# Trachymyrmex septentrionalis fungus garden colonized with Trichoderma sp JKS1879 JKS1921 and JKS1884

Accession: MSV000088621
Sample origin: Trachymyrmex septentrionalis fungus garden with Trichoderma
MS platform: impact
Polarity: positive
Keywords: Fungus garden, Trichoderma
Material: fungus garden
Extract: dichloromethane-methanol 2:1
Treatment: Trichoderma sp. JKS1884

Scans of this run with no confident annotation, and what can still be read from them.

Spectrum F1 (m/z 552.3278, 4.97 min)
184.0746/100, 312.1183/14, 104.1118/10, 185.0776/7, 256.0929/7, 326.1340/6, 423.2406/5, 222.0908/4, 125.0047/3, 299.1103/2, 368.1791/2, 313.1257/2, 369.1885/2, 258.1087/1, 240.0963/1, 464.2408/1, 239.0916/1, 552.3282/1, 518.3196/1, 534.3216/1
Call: Tentatively the lipid LPC 18:2;O2 (C26H50NO9P, [M+H]+). A better scan would help confirm this.
Peak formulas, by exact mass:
- 552.3282 precursor
- 184.0746 C5H15NO4P+

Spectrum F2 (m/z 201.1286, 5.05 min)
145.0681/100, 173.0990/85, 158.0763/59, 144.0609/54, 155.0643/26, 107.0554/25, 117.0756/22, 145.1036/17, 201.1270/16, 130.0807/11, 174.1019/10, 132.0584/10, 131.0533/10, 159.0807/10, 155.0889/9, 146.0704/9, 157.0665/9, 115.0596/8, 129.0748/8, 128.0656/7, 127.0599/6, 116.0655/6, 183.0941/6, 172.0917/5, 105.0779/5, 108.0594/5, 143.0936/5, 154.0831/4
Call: Best ion formula, uncertain: C14H17O+. Another ion of the same compound would help confirm this. Much of the strong signal is not assigned to this ion.

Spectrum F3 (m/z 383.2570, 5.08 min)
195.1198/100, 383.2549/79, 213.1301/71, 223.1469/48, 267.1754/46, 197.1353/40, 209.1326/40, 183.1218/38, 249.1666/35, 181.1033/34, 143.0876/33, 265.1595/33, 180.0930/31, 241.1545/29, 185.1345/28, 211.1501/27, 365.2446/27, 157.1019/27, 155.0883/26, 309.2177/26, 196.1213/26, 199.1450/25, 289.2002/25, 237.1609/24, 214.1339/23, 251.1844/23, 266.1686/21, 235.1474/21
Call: Low-mass fragments fit 157.1019 C12H13+, 143.0876 C11H11+.

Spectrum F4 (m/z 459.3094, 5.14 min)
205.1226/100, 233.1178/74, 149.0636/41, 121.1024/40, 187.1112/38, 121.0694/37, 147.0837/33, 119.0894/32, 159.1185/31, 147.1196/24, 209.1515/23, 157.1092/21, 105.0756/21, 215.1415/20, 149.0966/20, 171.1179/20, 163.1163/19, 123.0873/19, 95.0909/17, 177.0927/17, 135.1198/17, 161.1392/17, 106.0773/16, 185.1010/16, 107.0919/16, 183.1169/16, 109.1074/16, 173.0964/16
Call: Best ion formula, uncertain: C28H43O5+.

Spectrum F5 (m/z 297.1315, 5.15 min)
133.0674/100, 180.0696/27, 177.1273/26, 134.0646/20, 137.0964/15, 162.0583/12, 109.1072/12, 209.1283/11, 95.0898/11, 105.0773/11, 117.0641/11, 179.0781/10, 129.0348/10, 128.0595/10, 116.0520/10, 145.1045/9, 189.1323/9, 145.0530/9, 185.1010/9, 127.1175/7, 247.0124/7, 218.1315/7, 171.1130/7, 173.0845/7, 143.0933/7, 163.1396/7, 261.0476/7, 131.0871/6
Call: Best ion formula, uncertain: C15H21O6+. A better scan would help confirm this. Much of the strong signal is not assigned to this ion.

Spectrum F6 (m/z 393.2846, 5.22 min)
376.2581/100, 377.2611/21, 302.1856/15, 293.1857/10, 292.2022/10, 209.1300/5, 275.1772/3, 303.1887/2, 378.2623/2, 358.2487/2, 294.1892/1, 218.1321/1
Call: Composition C21H37N4O3+; not identified further.

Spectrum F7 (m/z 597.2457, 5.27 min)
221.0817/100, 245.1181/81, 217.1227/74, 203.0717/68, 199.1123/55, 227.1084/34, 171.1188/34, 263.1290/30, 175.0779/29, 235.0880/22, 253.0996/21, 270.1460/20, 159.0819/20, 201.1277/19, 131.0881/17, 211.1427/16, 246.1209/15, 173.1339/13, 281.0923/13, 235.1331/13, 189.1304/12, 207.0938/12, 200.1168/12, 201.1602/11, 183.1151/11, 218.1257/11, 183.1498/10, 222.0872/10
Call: Best ion formula, uncertain: C30H42ClO10+.
Peak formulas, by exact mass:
- 270.1460 C14H22O5+•
- 263.1290 C15H19O4+
- 253.0996 C14H18ClO2+
- 245.1181 C15H17O3+
- 235.1331 C14H19O3+
- 235.0880 C14H16ClO+
- 227.1084 C15H15O2+
- 221.0817 C12H13O4+
- 217.1227 C14H17O2+
- 207.0938 C13H16Cl+
- 203.0717 C12H11O3+
- 201.1277 C14H17O+
- 199.1123 C14H15O+
- 173.1339 C13H17+
- 171.1188 C13H15+
- 159.0819 C11H11O+
Candidates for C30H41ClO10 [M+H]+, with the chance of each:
- Rhinomilisin A, CC(C)C1CCC(O)(CCl)C2C(=O)OCC(C(=O)OCC3(O)CCC(C(C)C)C4C=C(C(=O)O)COC(=O)C43)=CC12 (18%)
- not listed (82%)

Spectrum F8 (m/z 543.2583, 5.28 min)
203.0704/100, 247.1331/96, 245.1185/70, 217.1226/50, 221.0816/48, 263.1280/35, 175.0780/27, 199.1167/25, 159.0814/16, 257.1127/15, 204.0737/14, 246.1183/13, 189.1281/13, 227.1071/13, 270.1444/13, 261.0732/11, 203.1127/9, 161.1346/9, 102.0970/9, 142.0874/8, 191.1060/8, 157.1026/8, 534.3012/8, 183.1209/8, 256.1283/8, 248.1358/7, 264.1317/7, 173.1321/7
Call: Best ion formula, uncertain: C30H39O9+.
Peak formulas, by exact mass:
- 263.1280 C15H19O4+
- 247.1331 C15H19O3+
- 245.1185 C15H17O3+
- 227.1071 C15H15O2+
- 221.0816 C12H13O4+
- 217.1226 C14H17O2+
- 203.0704 C12H11O3+
- 189.1281 C13H17O+
- 173.1321 C13H17+
- 161.1346 C12H17+
- 159.0814 C11H11O+
- 157.1026 C12H13+
Candidates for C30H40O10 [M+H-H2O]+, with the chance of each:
- aspergilloid A, CC(C)C1CCC2=C(C(=O)OC2)C1C=C(CO)C(=O)OCC1(O)CCC(C(C)C)C2C=C(C(=O)O)COC(=O)C21 (10%)
- not listed (90%)

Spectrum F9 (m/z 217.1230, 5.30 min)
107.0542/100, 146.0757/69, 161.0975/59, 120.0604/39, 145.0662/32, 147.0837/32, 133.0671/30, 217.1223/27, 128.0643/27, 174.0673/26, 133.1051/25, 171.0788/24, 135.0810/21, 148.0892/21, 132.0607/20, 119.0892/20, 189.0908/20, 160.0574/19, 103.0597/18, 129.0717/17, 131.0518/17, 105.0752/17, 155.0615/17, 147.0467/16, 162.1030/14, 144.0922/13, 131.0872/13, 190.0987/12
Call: Best ion formula, uncertain: C14H17O2+. A better scan would help confirm this. Much of the strong signal is not assigned to this ion.

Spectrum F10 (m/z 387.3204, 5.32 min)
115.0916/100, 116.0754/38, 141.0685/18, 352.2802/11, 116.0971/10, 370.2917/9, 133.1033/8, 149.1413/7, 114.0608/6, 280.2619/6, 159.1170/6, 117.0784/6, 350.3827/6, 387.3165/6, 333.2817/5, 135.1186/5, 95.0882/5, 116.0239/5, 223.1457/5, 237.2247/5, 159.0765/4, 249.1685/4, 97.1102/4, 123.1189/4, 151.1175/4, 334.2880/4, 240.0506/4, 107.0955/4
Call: Best ion formula, uncertain: C21H43N2O4+. Much of the strong signal is not assigned to this ion.

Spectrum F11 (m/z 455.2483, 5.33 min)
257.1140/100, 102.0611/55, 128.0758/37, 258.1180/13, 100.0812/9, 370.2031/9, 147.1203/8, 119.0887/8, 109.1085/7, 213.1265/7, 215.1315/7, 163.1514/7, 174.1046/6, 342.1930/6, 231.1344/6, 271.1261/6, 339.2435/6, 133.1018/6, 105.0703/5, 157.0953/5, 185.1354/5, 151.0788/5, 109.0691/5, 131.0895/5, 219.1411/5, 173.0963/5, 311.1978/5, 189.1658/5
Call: Low-mass fragments fit 133.1018 C10H13+, 105.0703 C8H9+.

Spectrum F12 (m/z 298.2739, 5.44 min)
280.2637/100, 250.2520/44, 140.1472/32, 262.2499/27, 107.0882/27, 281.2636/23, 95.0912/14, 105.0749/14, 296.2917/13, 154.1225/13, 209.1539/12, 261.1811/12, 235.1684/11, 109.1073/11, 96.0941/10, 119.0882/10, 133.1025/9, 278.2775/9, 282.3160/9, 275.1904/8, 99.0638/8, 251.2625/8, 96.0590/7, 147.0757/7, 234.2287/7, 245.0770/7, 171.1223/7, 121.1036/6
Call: Composition C18H36NO2+; not identified further.

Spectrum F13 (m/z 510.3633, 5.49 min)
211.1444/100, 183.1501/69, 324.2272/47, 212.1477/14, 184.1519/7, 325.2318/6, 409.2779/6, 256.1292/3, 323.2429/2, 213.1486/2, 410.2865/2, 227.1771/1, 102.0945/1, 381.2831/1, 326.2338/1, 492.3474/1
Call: Best ion formula, uncertain: C26H48N5O5+.
Peak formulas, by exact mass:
- 324.2272 C12H30N5O5+ (loss of C14H18)
- 211.1444 C11H19N2O2+
- 183.1501 C10H19N2O+

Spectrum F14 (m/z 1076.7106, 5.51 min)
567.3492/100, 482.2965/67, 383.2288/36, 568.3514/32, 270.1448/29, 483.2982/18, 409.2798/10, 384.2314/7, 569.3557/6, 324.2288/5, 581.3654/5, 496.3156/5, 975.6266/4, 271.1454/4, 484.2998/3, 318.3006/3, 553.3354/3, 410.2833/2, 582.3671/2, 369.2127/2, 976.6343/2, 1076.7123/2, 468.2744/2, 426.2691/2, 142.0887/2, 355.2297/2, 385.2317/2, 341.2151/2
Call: Best ion formula, uncertain: C53H94N11O12+.

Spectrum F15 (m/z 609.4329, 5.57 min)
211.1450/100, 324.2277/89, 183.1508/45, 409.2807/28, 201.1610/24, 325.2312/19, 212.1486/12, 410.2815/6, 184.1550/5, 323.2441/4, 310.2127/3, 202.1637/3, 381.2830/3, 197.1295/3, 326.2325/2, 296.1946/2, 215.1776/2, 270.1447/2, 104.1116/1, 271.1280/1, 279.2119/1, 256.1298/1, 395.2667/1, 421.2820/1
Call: Likely formula C31H56N6O6 ([M+H]+, ion C31H57N6O6+).
Peak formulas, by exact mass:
- 211.1450 C11H19N2O2+
- 201.1610 C10H21N2O2+
- 183.1508 C10H19N2O+
Candidates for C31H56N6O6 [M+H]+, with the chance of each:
- CCC(C)C(NC(=O)C1CCCN1)C(=O)NC(CC(C)C)C(=O)NC(C)(C)C(=O)N1CCCC1C(=O)NC(CO)C(C)C (13%)
- not listed (87%)

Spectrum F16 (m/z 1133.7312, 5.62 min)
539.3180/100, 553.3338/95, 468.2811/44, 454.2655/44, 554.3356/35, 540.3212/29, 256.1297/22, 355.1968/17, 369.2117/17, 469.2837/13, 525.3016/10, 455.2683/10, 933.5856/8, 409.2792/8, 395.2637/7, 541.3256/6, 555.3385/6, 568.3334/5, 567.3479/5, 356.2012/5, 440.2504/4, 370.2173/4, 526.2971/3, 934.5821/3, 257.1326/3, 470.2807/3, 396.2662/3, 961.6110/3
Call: Likely formula C55H96N12O13 ([M+H]+, ion C55H97N12O13+). Much of the strong signal is not assigned to this ion.

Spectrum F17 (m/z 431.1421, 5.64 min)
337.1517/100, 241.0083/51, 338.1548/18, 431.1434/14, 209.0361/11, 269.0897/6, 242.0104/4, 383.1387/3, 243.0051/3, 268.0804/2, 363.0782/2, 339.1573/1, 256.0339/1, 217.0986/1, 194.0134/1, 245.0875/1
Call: Best ion formula, uncertain: C20H28N2NaO3S2+.

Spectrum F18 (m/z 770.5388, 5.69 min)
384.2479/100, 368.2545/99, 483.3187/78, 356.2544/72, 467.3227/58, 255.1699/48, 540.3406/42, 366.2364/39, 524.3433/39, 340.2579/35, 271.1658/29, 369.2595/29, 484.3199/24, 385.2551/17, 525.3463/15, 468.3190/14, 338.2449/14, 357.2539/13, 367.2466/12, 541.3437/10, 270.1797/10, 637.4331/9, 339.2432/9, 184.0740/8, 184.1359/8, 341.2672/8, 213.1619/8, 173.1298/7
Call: Best ion formula, uncertain: C38H72N7O9+. A better scan would help confirm this.
Peak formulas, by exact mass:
- 366.2364 C14H32N5O6+
- 341.2672 C16H33N6O2+
- 340.2579 C13H34N5O5+
- 338.2449 C18H32N3O3+
- 271.1658 C13H23N2O4+
- 270.1797 C8H24N5O5+
- 213.1619 C11H21N2O2+
- 173.1298 C8H17N2O2+

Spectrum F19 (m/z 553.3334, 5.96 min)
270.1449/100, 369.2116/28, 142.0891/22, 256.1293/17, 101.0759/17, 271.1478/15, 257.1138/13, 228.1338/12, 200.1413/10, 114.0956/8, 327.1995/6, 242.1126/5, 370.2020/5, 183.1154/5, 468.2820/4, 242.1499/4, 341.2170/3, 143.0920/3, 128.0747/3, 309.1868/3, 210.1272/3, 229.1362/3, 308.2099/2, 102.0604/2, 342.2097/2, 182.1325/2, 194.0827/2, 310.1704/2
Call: Best ion formula, uncertain: C26H45N6O7+. A better scan would help confirm this.
Peak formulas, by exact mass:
- 468.2820 C22H38N5O6+ (loss of C4H7NO)
- 370.2020 C17H28N3O6+ (loss of C9H17N3O)
- 369.2116 C12H29N6O7+ (loss of C14H16)
- 257.1138 C11H17N2O5+
- 200.1413 C9H18N3O2+
